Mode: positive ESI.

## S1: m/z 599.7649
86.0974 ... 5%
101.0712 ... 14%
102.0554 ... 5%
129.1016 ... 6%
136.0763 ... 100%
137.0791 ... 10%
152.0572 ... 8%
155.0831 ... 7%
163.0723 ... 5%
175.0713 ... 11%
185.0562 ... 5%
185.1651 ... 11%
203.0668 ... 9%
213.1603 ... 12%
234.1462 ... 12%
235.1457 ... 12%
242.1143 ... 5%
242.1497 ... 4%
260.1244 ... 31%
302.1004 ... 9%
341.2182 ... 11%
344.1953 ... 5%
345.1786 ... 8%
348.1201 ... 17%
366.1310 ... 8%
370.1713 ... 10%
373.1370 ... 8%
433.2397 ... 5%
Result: By mass alone: 102.0554 C4H8NO2+, 101.0712 C4H9N2O+. RT = 190 s

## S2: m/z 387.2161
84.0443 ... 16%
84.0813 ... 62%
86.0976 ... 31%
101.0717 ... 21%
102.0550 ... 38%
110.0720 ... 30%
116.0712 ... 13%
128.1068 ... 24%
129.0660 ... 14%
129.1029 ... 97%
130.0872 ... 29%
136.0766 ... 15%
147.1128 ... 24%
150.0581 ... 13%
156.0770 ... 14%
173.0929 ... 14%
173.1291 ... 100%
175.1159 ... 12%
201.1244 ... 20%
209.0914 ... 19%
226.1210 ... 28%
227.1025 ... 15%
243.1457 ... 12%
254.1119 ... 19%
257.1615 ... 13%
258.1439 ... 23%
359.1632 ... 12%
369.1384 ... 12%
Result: By mass alone: 156.0770 C6H10N3O2+, 147.1128 C6H15N2O2+, 136.0766 C8H10NO+, 130.0872 C6H12NO2+, 129.0660 C5H9N2O2+, 116.0712 C5H10NO2+, 102.0550 C4H8NO2+, 101.0717 C4H9N2O+, 86.0976 C5H12N+, 84.0813 C5H10N+, 84.0443 C4H6NO+. RT = 191 s

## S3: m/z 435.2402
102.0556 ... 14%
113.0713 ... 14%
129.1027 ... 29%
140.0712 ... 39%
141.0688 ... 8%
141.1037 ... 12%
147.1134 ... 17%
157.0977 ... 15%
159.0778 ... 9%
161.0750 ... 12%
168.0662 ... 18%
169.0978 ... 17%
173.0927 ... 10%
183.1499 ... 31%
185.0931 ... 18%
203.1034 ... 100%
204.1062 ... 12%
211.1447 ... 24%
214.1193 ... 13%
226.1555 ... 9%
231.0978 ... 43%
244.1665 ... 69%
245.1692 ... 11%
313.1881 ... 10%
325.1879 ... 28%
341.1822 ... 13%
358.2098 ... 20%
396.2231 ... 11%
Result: Reads as magnesium adduct ion (MgC15H38N3O8Na+). Confidence 0.59. RT = 192 s

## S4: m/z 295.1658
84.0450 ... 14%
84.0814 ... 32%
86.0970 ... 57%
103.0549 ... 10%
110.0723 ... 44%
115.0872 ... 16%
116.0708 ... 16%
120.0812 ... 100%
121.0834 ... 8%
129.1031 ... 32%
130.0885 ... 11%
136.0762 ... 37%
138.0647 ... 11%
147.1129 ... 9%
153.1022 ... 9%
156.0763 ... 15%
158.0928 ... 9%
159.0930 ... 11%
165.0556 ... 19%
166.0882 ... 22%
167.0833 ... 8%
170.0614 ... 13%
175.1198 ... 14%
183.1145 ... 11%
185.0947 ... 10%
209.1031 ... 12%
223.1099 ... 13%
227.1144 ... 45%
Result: [M+H]+ of C15H22N2O4; probably H-Leu-Tyr-OH, CC(C)CC(N)C(=O)NC(Cc1ccc(O)cc1)C(=O)O or a near isomer. Likely class: Carboxylic acids and derivatives. Confidence 0.76. RT = 193 s.
Structure candidates for C15H22N2O4 [M+H]+, most likely first: H-Leu-Tyr-OH, CC(C)CC(N)C(=O)NC(Cc1ccc(O)cc1)C(=O)O: 12% | 2-(6-aminohexanoylamino)-3-(4-hydroxyphenyl)propanoic acid, NCCCCCC(=O)NC(Cc1ccc(O)cc1)C(=O)O: 5% | other: 83%
Annotated peaks: 223.1099: C11H15N2O3+ (C4H8O lost) | 183.1145: C9H15N2O2+ (C6H8O2 lost) | 167.0833: C8H11N2O2+ (C7H12O2 lost) | 165.0556: C9H9O3+ (C6H14N2O lost) | 159.0930: C10H11N2+ (C5H12O4 lost) | 153.1022: C8H13N2O+ (C7H10O3 lost) | 147.1129: C6H15N2O2+ (C9H8O2 lost) | 136.0762: C8H10NO+ (C7H13NO3 lost) | 129.1031: C6H13N2O+ (C9H10O3 lost) | 120.0812: C8H10N+ (C7H13NO4 lost) | 116.0708: C5H10NO2+ (C10H13NO2 lost) | 115.0872: C5H11N2O+ (C10H12O3 lost) | 103.0549: C8H7+ (C7H16N2O4 lost) | 86.0970: C5H12N+ | 84.0814: C5H10N+ | 84.0450: C4H6NO+

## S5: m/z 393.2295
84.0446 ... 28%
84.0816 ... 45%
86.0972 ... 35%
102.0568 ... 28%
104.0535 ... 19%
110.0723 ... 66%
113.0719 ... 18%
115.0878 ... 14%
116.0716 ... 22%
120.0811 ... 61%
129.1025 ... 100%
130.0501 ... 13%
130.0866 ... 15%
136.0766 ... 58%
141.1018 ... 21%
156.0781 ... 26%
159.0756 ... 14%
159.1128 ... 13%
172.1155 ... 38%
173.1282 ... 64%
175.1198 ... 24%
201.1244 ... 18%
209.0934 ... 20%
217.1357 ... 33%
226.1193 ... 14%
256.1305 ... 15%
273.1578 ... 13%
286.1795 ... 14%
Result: By mass alone: 136.0766 C8H10NO+, 130.0501 C5H8NO3+, 120.0811 C8H10N+, 116.0716 C5H10NO2+, 115.0878 C5H11N2O+, 113.0719 C5H9N2O+, 86.0972 C5H12N+, 84.0816 C5H10N+, 84.0446 C4H6NO+. Formula candidates: C23H29N4O2+, score 0.25. RT = 194 s

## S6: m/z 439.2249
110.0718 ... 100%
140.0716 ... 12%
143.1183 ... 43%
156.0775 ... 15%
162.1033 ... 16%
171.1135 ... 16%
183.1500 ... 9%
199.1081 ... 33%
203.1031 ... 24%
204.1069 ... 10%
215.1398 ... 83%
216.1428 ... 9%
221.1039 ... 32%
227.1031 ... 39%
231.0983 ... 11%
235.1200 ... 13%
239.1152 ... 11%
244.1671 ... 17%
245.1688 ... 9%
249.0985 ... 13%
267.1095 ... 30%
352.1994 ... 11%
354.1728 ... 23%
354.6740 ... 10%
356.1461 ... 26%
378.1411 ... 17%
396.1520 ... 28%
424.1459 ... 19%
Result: By mass alone: 140.0716 C7H10NO2+. RT = 194 s

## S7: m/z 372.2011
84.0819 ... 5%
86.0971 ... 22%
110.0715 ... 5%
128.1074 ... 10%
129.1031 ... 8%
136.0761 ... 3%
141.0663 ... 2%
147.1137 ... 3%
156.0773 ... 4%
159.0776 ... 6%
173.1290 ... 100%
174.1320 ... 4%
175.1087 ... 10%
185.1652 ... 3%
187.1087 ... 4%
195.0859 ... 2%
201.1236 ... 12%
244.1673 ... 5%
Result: By mass alone: 129.1031 C6H13N2O+, 86.0971 C5H12N+, 84.0819 C5H10N+. RT = 195 s

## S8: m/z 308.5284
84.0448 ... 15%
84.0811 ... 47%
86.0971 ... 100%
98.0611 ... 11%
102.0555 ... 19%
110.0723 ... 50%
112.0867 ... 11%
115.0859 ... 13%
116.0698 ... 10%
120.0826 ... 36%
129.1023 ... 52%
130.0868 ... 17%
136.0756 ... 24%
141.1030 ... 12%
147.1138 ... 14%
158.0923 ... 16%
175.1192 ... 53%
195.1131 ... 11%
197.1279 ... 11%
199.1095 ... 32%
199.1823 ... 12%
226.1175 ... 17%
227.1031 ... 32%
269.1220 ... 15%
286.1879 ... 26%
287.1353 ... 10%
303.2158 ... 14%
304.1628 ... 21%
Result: By mass alone: 102.0555 C4H8NO2+, 98.0611 C5H8NO+, 86.0971 C5H12N+, 84.0811 C5H10N+, 84.0448 C4H6NO+. RT = 196 s

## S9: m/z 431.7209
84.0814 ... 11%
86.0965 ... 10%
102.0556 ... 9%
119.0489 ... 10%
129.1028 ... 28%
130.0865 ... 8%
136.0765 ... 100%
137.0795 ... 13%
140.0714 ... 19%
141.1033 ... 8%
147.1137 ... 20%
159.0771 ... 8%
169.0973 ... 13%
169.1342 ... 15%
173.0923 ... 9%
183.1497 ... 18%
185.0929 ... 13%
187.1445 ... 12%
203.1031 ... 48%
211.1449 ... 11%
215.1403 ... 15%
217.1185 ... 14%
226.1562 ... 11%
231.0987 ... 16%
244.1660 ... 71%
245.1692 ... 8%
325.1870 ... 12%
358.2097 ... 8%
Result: By mass alone: 173.0923 C7H13N2O3+, 159.0771 C6H11N2O3+, 141.1033 C7H13N2O+, 102.0556 C4H8NO2+, 86.0965 C5H12N+, 84.0814 C5H10N+. RT = 196 s

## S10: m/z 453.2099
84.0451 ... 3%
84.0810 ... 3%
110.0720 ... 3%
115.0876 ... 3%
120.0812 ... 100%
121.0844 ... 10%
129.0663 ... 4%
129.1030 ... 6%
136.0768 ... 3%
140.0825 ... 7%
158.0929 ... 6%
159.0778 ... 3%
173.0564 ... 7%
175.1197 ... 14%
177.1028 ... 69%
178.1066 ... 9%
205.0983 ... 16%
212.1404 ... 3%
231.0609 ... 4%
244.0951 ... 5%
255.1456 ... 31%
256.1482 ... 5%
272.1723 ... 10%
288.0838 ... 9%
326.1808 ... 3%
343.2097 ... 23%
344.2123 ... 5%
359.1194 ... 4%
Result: By mass alone: 173.0564 C6H9N2O4+, 158.0929 C6H12N3O2+, 120.0812 C8H10N+. RT = 197 s

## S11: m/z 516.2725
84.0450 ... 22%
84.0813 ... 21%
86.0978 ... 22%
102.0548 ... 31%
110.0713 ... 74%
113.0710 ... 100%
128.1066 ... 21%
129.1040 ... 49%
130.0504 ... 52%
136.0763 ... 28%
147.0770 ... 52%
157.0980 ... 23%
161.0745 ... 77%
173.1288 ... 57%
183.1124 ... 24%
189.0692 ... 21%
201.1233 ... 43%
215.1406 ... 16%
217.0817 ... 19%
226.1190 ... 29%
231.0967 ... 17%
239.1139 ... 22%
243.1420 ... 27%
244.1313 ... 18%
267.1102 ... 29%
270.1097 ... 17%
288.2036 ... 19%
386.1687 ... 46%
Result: By mass alone: 147.0770 C5H11N2O3+, 130.0504 C5H8NO3+, 113.0710 C5H9N2O+, 110.0713 C5H8N3+, 102.0548 C4H8NO2+, 86.0978 C5H12N+, 84.0813 C5H10N+, 84.0450 C4H6NO+. RT = 198 s

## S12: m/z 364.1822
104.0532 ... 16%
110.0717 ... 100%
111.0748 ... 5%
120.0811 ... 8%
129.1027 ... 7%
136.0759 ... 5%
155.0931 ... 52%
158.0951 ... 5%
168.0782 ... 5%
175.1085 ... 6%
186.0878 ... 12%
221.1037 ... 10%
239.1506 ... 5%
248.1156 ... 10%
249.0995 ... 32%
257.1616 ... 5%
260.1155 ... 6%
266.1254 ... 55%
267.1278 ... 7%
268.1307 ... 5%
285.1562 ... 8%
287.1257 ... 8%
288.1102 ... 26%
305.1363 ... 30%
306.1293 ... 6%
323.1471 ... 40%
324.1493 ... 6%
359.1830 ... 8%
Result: By mass alone: 155.0931 C6H11N4O+, 120.0811 C8H10N+. RT = 199 s

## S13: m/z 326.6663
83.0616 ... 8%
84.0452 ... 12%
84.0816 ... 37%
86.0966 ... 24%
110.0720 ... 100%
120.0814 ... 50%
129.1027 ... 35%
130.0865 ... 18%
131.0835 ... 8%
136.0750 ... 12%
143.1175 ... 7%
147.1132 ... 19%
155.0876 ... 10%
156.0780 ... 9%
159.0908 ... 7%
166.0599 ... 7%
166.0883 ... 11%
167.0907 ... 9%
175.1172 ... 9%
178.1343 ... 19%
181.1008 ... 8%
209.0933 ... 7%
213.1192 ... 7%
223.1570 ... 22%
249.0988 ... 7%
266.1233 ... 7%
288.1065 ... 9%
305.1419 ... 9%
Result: By mass alone: 120.0814 C8H10N+, 86.0966 C5H12N+, 84.0816 C5H10N+, 84.0452 C4H6NO+, 83.0616 C4H7N2+. RT = 199 s

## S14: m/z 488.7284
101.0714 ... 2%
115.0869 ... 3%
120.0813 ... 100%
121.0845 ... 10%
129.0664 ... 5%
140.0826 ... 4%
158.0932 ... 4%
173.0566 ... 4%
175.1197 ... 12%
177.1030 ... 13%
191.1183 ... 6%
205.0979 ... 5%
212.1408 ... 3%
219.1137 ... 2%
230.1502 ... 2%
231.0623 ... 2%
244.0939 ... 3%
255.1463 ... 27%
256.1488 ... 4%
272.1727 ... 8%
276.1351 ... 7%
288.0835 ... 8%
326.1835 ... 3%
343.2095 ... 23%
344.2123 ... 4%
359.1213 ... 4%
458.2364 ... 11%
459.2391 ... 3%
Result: By mass alone: 129.0664 C5H9N2O2+, 120.0813 C8H10N+. RT = 201 s

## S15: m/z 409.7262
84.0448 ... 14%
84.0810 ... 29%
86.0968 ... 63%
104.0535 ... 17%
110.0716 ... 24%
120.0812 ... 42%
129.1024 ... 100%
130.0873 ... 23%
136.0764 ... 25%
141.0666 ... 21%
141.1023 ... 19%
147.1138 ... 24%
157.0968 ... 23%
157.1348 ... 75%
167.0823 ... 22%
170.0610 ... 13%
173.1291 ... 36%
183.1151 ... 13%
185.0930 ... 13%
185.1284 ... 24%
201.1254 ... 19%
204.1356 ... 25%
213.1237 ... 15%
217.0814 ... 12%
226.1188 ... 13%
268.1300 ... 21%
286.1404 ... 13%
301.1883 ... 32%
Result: By mass alone: 157.1348 C8H17N2O+, 141.0666 C6H9N2O2+, 130.0873 C6H12NO2+, 120.0812 C8H10N+, 110.0716 C5H8N3+, 86.0968 C5H12N+, 84.0810 C5H10N+, 84.0448 C4H6NO+. RT = 202 s

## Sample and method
Source: Kyphosus
Acquired on: maXis
Study design: Untargeted LC-MS/MS of digesta from gut subsections of Kyphosus fish (stomach, midgut, hindgut, pyloric caeca) to describe how gut metabolomes change along the gastrointestinal tract. The design is observational, with five fish sampled at several gut positions, paired with 16S microbiota profiling.
Preparation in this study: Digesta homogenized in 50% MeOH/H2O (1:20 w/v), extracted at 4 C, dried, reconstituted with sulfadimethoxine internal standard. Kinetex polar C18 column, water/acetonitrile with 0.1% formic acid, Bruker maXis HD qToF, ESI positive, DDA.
Method: polar C18, ESI positive, DDA, maXis HD
Gut section: pyloric caeca
Material: gut digesta
Extract: 50% MeOH/H2O
Project: Fishgut Samples from Kona June 2019
Tags: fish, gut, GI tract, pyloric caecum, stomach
